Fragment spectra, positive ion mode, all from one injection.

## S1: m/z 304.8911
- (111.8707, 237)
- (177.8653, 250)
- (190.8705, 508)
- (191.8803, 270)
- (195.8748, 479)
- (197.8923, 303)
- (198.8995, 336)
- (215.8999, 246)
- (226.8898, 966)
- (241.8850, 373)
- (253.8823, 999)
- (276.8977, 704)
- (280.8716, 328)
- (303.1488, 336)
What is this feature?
Reads as inorganic or metal-containing ion. (p = 0.65). tR 11.1 min.

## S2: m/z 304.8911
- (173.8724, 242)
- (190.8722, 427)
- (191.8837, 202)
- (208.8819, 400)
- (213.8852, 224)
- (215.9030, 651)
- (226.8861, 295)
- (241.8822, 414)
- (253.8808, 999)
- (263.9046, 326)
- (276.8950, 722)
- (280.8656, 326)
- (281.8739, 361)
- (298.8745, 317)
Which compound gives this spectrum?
Reads as inorganic or metal-containing ion. (p = 0.65). tR 11.1 min.

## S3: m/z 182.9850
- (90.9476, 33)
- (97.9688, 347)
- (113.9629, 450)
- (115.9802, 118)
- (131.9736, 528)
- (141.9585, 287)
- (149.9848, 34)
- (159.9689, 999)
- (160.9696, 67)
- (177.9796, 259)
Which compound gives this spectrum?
Reads as inorganic or metal-containing ion. (p = 0.80). tR 11.1 min.

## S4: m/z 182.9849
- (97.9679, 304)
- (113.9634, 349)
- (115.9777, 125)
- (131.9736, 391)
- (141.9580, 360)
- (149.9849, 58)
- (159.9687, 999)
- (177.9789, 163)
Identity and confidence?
Reads as inorganic or metal-containing ion. (p = 0.80). tR 11.1 min.

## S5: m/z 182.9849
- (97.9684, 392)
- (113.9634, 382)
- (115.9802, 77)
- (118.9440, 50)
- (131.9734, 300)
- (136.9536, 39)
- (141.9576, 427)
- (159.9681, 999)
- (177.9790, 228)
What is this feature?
Reads as inorganic or metal-containing ion. (p = 0.80). tR 11.2 min.

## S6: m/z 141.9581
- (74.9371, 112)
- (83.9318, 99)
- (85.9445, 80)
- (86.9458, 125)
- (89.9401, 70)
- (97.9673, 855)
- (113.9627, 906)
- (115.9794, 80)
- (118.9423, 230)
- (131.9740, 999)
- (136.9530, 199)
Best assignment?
Reads as inorganic or metal-containing ion. (p = 0.80). tR 11.2 min.

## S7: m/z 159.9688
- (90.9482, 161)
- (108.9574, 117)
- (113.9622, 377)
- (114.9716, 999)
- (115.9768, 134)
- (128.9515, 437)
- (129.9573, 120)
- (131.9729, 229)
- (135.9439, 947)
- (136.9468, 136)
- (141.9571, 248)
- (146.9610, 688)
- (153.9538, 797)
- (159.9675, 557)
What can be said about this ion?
Reads as inorganic or metal-containing ion. (p = 0.80). tR 11.3 min.

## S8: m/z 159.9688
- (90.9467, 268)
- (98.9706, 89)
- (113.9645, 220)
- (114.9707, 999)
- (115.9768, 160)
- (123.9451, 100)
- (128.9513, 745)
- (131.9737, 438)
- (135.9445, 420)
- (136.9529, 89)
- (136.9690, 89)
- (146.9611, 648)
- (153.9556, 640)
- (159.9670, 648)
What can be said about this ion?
Reads as inorganic or metal-containing ion. (p = 0.80). tR 11.3 min.

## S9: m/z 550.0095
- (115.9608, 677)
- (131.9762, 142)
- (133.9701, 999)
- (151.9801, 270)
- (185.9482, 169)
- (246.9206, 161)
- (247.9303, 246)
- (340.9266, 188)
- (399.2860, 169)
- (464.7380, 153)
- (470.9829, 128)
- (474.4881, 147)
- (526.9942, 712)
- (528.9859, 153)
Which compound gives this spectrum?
Reads as inorganic or metal-containing ion. (p = 0.65). tR 11.3 min.

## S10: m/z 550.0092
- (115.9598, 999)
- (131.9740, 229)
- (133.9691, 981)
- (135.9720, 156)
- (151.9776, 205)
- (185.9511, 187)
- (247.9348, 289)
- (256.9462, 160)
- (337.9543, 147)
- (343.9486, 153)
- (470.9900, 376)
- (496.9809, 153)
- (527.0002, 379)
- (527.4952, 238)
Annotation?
Reads as inorganic or metal-containing ion. (p = 0.65). tR 11.3 min.

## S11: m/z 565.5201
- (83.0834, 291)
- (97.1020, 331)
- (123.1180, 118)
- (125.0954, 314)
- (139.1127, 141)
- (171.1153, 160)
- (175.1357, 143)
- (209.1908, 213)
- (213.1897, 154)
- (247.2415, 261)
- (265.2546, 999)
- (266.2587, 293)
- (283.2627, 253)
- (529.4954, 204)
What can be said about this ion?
Composition C36H69O4+; not identified further. tR 11.9 min.

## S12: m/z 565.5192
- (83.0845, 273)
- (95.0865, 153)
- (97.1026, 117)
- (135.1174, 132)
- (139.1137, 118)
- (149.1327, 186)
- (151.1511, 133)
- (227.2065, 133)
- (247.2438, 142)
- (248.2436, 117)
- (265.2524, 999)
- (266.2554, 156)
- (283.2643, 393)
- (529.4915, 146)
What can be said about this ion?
Composition C36H69O4+; not identified further. tR 11.9 min.

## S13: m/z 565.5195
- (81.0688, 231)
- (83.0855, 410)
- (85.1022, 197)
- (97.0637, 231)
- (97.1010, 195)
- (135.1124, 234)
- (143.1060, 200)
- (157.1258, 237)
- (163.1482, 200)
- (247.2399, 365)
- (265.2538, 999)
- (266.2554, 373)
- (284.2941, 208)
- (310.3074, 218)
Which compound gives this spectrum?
Best ion formula, uncertain: C36H69O4+. tR 11.9 min.

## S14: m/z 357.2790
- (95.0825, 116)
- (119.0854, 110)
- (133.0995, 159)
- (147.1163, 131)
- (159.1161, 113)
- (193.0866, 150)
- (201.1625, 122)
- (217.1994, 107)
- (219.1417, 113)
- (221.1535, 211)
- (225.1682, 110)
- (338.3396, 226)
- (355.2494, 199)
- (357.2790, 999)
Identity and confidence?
Best ion formula, uncertain: C24H37O2+. tR 12.1 min.

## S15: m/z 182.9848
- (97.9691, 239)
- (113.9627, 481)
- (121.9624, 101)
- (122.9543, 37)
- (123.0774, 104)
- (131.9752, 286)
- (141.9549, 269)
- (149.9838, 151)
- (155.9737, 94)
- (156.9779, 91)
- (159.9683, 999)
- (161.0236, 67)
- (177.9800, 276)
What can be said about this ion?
Reads as inorganic or metal-containing ion. (p = 0.80). tR 12.5 min.

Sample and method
Source: Homo sapiens
MS platform: maXis
Treatment: diet with fewer than 10 types of plants
Method: maXis QTOF LC-MS
Title: American Gut Project - Subset of High vs Low Plant Eaters - MZmine Processing for FBMN
Tags: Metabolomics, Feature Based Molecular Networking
